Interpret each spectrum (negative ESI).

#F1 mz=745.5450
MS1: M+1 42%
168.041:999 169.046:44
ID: Tentatively the lipid SM 33:2;O2 (C38H75N2O6P, [M+CH3COO]-). Another ion of the same compound would help confirm this. tR 642 s. CE 57.
Assigned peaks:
  m/z 168.041 C4H11NO4P-

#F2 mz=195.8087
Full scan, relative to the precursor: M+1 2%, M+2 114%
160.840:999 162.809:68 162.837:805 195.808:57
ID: Likely inorganic or metal-containing ion. tR 619 s. CE 13.2.

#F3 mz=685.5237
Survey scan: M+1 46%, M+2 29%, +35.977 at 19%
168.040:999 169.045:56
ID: Ion formula probably C38H74N2O6P-. tR 639 s. CE 52.

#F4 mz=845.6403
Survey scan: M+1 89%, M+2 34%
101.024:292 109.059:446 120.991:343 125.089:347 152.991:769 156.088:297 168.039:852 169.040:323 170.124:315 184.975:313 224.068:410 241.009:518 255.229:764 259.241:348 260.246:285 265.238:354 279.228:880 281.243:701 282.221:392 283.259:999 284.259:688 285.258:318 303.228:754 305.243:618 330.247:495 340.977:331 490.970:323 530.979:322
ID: No annotation. tR 663 s. CE 65.

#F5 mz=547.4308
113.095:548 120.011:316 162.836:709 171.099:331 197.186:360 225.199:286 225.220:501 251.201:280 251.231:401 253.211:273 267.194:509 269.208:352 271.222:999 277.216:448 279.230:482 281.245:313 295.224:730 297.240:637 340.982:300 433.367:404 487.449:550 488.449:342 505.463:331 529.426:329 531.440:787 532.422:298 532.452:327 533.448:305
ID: Not annotated. tR 627 s. CE 41.

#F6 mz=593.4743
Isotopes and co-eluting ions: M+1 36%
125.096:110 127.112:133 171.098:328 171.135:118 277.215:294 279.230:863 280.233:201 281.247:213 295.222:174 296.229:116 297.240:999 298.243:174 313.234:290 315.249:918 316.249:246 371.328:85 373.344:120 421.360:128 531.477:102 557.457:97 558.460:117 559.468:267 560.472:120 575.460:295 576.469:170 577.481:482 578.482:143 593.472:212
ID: Ion formula probably C36H65O6-. Another ion of the same compound would help confirm this. tR 619 s. CE 45.
Assigned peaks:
  m/z 125.096 C8H13O-
  m/z 127.112 C8H15O-
  m/z 277.215 C18H29O2-
  m/z 279.230 C18H31O2-
  m/z 281.247 C18H33O2-
  m/z 297.240 C18H33O3-
  m/z 313.234 C18H33O4-
  m/z 371.328 C26H43O-
  m/z 373.344 C26H45O-
  m/z 558.460 C36H62O4-•
  m/z 575.460 C36H63O5- (H2O lost)
  m/z 576.469 C36H64O5-•
  m/z 593.472 precursor

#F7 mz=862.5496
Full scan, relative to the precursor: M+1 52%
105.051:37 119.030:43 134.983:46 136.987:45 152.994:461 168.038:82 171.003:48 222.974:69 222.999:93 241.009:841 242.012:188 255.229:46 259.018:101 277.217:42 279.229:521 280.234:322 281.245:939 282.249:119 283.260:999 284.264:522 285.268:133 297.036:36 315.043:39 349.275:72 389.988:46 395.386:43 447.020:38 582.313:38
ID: Likely the lipid PI 36:2 (C45H83O13P, [M-H]-). The selected precursor is its M+1 isotope peak. tR 675 s. CE 67.

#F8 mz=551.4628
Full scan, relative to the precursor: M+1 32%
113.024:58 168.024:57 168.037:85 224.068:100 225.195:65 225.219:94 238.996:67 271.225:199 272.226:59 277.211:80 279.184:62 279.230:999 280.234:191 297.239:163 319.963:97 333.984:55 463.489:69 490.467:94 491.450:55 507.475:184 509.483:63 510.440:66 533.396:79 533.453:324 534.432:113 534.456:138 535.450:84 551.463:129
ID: Precursor loses H2O to 533.453, CO2 to 507.475. tR 631 s. CE 42.

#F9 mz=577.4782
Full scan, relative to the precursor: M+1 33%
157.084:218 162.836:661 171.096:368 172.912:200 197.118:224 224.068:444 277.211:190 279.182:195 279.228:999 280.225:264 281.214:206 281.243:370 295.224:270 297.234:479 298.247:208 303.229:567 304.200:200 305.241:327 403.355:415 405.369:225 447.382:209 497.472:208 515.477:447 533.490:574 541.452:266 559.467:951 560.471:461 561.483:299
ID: Ion formula probably C36H65O5-. This scan alone may not settle the call. Some main peaks are unassigned, so the spectrum may be mixed. tR 631 s. CE 44.

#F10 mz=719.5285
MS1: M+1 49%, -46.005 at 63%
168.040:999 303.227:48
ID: Ion formula probably C38H76N2O8P-. Another ion of the same compound would help confirm this. tR 644 s. CE 55.1.
Assigned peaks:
  m/z 168.040 C8H8O4-•
  m/z 303.227 C15H31N2O4-

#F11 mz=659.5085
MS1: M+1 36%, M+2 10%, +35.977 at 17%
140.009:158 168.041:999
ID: Tentatively the lipid SM 31:1;O2 (C36H73N2O6P, [M-H]-). This scan alone may not settle the call. tR 638 s. CE 50.3.
Assigned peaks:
  m/z 168.041 C4H11NO4P-

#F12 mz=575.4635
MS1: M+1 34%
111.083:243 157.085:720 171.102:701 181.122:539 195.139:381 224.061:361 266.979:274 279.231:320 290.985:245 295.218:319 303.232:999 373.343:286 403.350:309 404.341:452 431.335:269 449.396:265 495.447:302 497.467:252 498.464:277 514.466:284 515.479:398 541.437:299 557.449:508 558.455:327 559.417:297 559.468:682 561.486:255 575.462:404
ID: Ion formula probably C36H63O5-. tR 620 s. CE 44.

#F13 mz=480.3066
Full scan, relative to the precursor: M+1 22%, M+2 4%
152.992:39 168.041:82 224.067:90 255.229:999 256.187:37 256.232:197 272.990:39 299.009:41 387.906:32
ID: Ion formula probably C23H47NO7P-. Some main peaks are unassigned, so the spectrum may be mixed. tR 635 s. CE 36.

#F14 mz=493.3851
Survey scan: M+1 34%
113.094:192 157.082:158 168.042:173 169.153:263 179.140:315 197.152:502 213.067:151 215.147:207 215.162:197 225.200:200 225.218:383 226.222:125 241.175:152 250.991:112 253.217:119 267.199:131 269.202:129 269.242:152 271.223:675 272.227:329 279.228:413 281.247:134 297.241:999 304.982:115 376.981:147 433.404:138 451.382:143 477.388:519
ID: Ion formula probably C30H53O5-. This scan alone may not settle the call. Some main peaks are unassigned, so the spectrum may be mixed. tR 616 s. CE 37.

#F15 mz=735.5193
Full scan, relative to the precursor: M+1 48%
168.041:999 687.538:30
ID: Tentatively the lipid SM 34:2;O2 (C39H77N2O6P, [M+Cl]-). This scan alone may not settle the call. tR 656 s. CE 56.

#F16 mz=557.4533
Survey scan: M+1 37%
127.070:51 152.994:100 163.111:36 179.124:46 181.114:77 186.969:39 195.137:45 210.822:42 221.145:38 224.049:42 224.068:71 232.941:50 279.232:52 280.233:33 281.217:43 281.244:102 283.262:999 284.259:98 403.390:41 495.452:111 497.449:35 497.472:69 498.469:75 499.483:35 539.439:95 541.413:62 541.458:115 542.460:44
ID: Ion formula probably C36H61O4-. Another ion of the same compound would help confirm this. tR 647 s. CE 42.
Assigned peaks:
  m/z 195.137 C12H19O2-
  m/z 279.232 C18H31O2-
  m/z 283.262 C18H35O2-
  m/z 403.390 C28H51O-
  m/z 495.452 C35H59O- (CH2O3 lost)

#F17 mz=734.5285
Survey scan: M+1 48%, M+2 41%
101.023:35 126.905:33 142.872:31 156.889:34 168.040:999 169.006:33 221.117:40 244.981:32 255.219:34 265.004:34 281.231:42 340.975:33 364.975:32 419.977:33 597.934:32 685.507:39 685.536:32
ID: Ion formula probably C39H77NO9P-. tR 630 s. CE 56.3.
Assigned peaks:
  m/z 168.040 C8H8O4-•

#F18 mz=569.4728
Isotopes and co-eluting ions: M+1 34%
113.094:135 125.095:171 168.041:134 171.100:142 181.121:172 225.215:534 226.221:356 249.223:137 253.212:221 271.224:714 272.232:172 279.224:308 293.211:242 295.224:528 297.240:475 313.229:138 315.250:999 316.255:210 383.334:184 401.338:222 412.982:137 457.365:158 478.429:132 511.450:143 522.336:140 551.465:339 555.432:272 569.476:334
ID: Ion formula probably C34H65O6-. Some main peaks are unassigned, so the spectrum may be mixed. tR 627 s. CE 43.

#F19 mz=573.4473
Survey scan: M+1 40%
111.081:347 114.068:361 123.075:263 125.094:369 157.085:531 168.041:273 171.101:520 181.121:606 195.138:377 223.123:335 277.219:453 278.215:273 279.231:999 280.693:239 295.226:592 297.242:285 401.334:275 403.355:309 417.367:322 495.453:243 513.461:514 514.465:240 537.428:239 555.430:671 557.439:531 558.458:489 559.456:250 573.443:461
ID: Ion formula probably C36H61O5-. tR 622 s. CE 43.

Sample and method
Organism: Homo sapiens
Acquired on: Agilent 6550 QTOF
Preparation in this study: Chloroform-methanol (2:1) extraction split into aqueous and organic fractions, reconstituted in methanol-water with reserpine internal standard; HILIC and RPLC on Agilent 6550 Q-TOF, positive and negative ionization.
Method: RPLC negative mode
Material: follicular fluid
Sample: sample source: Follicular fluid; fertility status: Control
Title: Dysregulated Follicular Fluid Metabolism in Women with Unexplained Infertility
